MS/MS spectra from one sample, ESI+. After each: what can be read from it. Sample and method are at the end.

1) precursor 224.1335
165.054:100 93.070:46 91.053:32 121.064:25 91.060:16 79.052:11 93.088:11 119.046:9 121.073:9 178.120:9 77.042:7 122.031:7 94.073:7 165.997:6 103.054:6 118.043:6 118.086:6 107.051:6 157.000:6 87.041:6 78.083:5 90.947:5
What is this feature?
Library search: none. No confident formula. Fragments with one fitting formula: 118.086 C5H12NO2+. RT = 11.1 min

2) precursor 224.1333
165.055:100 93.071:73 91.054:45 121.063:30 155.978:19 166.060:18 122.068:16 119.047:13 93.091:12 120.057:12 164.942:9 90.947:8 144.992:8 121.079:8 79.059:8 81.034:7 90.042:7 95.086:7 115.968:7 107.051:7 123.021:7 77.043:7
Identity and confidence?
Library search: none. No confident formula. RT = 11.2 min

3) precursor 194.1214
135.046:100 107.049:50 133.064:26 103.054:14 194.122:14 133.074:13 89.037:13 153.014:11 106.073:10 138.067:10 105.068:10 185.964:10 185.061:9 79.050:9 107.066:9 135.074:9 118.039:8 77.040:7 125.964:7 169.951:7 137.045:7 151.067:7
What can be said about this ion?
Ion formula C11H16NO2+; adduct and structure open. This scan alone may not settle the call. Confidence 0.96. RT = 11.2 min.
Annotated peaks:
135.046 = C8H7O2+ (loss of C3H9N)
133.064 = C9H9O+ (loss of C2H7NO)
107.049 = C7H7O+ (loss of C4H9NO)
105.068 = C8H9+ (loss of C3H7NO2)
103.054 = C8H7+ (loss of C3H9NO2)
89.037 = C7H5+ (loss of C4H11NO2)
77.040 = C6H5+ (loss of C5H11NO2)

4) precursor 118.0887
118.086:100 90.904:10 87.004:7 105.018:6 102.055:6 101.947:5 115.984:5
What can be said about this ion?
Tentative composition C5H12NO2+. This scan alone may not settle the call. RT = 11.3 min

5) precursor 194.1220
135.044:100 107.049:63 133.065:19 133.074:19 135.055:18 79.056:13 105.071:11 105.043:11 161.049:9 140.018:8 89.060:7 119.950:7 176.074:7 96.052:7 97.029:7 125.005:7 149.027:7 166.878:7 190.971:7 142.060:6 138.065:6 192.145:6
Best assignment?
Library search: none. No confident formula. Fragments with one fitting formula: 89.060 C4H9O2+. RT = 11.4 min

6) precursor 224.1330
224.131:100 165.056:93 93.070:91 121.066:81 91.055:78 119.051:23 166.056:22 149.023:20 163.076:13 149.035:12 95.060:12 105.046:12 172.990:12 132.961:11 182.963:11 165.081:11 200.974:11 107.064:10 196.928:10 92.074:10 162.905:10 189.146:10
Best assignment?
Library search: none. No confident formula. Mass differences fit C3H9N to 165.056. RT = 11.5 min

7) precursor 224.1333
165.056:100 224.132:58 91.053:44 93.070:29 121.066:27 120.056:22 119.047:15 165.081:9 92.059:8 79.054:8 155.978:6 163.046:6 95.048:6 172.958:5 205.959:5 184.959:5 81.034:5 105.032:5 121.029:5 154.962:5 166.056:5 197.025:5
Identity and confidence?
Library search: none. Formula candidates: C9H22NO3S+, score 0.36. Mass differences fit C3H9N to 165.056. RT = 11.5 min

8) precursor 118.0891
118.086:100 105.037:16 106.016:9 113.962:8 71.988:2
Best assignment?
Tentative composition C5H12NO2+. RT = 11.5 min

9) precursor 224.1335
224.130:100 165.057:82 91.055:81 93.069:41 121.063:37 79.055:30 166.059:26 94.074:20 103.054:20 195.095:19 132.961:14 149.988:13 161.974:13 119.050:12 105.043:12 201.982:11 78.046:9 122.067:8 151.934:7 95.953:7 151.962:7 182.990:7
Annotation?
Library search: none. Formula candidates: C9H22NO3S+, score 0.65. Top candidate: [M+H]+ of C9H21NO3S. If C9H22NO3S+: main product ions: 165.057 C6H13O3S+, 121.063 C8H9O+, 103.054 C8H7+, 93.069 C7H9+, 91.055 C7H7+, 79.055 C6H7+. Mass differences fit C3H9N to 165.057. RT = 11.8 min

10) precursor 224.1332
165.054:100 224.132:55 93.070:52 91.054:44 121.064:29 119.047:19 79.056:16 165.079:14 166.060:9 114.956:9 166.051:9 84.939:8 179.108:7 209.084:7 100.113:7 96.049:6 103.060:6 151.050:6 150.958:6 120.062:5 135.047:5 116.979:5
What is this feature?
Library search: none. No confident formula. Fragments with one fitting formula: 100.113 C6H14N+. RT = 11.9 min

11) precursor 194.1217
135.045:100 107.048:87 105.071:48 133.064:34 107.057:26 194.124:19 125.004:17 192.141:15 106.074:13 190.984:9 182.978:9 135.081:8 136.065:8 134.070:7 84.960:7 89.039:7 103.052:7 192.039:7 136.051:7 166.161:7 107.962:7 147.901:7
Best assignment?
Ion formula C11H16NO2+; adduct and structure open. This scan alone may not settle the call. Confidence 0.94. RT = 12.0 min.
Annotated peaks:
135.081 = C9H11O+ (loss of C2H5NO)
135.045 = C8H7O2+ (loss of C3H9N)
133.064 = C9H9O+ (loss of C2H7NO)
107.048 = C7H7O+ (loss of C4H9NO)
105.071 = C8H9+ (loss of C3H7NO2)
89.039 = C7H5+ (loss of C4H11NO2)

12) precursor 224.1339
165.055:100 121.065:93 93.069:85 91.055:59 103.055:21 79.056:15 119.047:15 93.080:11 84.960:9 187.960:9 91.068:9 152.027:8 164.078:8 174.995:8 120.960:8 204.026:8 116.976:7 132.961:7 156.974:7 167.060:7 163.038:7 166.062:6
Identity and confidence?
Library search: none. No confident formula. RT = 12.0 min

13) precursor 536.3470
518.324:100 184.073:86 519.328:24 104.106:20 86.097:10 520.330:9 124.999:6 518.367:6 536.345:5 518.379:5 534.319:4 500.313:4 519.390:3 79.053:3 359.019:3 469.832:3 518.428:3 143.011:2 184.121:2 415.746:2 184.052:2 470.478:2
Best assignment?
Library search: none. No confident formula. Fragments with one fitting formula: 104.106 C5H14NO+, 86.097 C5H12N+. Commonly read as 104.106 (choline), though other structures fit. RT = 12.1 min

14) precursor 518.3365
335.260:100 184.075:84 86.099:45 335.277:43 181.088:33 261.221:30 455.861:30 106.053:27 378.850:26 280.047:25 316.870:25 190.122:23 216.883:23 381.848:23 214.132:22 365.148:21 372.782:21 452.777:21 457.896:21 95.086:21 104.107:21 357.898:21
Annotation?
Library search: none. No confident formula. Fragments with one fitting formula: 104.107 C5H14NO+, 95.086 C7H11+. Commonly read as 104.107 (choline), though other structures fit. RT = 12.1 min

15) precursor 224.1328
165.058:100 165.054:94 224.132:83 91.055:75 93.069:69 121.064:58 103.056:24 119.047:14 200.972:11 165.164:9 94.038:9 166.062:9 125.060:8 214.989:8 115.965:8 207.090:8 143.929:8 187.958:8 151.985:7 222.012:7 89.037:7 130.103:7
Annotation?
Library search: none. No confident formula. Mass differences fit C3H9N to 165.058. RT = 12.1 min

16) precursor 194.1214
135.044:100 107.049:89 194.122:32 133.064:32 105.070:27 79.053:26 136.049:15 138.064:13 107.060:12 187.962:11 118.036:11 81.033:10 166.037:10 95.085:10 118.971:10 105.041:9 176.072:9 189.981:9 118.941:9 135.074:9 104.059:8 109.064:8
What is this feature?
Ion formula C11H16NO2+; adduct and structure open. This scan alone may not settle the call. Confidence 0.97. RT = 12.2 min.
Annotated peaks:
135.044 = C8H7O2+ (loss of C3H9N)
133.064 = C9H9O+ (loss of C2H7NO)
109.064 = C7H9O+ (loss of C4H7NO)
107.049 = C7H7O+ (loss of C4H9NO)
105.070 = C8H9+ (loss of C3H7NO2)
95.085 = C7H11+ (loss of C4H5NO2)
81.033 = C5H5O+ (loss of C6H11NO)
79.053 = C6H7+ (loss of C5H9NO2)

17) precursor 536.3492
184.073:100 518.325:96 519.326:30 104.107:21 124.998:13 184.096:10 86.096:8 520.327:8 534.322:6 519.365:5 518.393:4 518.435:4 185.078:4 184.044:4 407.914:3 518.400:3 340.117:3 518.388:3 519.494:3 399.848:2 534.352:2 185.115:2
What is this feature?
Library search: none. No confident formula. Fragments with one fitting formula: 104.107 C5H14NO+, 86.096 C5H12N+. Commonly read as 104.107 (choline), though other structures fit. RT = 12.2 min

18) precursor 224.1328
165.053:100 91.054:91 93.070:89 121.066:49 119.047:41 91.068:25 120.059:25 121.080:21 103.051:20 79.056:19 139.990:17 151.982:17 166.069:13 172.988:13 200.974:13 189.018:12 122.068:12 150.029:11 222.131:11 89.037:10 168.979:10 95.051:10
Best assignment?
Ion formula C12H18NO3+; adduct and structure open. This scan alone may not settle the call. Confidence 0.98. RT = 12.3 min.
Annotated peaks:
165.053 = C9H9O3+ (loss of C3H9N)
121.066 = C8H9O+ (loss of C4H9NO2)
95.051 = C6H7O+ (loss of C6H11NO2)
93.070 = C7H9+ (loss of C5H9NO3)
91.054 = C7H7+ (loss of C5H11NO3)
89.037 = C7H5+ (loss of C5H13NO3)
79.056 = C6H7+ (loss of C6H11NO3)

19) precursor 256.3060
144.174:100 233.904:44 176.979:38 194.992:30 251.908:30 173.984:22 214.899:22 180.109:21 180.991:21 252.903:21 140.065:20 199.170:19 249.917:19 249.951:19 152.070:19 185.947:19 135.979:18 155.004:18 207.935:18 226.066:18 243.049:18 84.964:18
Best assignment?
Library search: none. No confident formula. RT = 12.4 min

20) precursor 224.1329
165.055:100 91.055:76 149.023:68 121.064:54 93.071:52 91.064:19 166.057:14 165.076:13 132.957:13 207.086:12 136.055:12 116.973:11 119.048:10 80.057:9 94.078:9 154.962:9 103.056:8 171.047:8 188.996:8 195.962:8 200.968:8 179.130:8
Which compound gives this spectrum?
Ion formula C12H18NO3+; adduct and structure open. This scan alone may not settle the call. Confidence 0.94. RT = 12.4 min.
Annotated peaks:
165.055 = C9H9O3+ (loss of C3H9N)
121.064 = C8H9O+ (loss of C4H9NO2)
119.048 = C8H7O+ (loss of C4H11NO2)
103.056 = C8H7+ (loss of C4H11NO3)
93.071 = C7H9+ (loss of C5H9NO3)
91.055 = C7H7+ (loss of C5H11NO3)

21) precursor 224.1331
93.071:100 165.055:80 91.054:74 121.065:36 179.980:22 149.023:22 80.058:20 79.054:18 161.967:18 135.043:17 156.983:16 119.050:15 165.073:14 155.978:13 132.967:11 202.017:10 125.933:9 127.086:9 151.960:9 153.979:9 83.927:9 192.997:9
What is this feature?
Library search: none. No confident formula. RT = 12.5 min

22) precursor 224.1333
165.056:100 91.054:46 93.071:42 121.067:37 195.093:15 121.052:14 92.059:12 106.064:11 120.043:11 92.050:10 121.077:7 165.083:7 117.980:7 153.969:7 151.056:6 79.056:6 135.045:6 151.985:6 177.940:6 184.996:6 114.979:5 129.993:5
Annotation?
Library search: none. Formula candidates: C9H22NO3S+, score 0.50. Mass differences fit C3H9N to 165.056. RT = 12.8 min
